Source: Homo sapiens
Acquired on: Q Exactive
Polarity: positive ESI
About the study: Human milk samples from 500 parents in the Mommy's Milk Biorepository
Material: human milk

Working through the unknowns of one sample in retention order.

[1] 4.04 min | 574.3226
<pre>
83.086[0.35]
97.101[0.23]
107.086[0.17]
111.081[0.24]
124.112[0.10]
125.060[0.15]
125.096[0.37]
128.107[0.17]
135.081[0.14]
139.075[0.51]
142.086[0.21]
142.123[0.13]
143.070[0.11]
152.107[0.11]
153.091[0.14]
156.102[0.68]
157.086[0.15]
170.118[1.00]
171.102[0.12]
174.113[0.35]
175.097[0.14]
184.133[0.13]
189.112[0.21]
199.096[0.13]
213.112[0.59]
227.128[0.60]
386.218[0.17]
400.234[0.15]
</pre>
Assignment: C28H48NO11+; most likely C28H47NO11 as [M+H]+. No structure assigned. Likely class: Glycerolipids.

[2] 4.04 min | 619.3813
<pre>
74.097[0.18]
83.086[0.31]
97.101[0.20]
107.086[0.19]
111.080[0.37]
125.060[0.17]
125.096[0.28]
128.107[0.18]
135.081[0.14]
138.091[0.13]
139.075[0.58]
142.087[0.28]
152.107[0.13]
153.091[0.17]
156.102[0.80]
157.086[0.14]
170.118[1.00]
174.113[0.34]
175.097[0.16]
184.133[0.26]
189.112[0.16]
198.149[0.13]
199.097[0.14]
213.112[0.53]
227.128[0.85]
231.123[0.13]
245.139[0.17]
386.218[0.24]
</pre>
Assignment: Fragments with one fitting formula: 170.118 C9H16NO2+, 156.102 C8H14NO2+, 111.080 C7H11O+.

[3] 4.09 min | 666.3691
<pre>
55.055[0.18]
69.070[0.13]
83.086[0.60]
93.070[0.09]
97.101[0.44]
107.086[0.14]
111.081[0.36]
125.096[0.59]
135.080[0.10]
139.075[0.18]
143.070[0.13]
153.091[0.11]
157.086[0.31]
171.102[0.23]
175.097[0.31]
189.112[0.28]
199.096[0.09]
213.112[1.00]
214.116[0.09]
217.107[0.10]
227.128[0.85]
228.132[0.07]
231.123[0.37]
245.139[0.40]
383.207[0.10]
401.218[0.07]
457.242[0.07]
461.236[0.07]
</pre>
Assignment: Tentative composition C31H56NO14+.
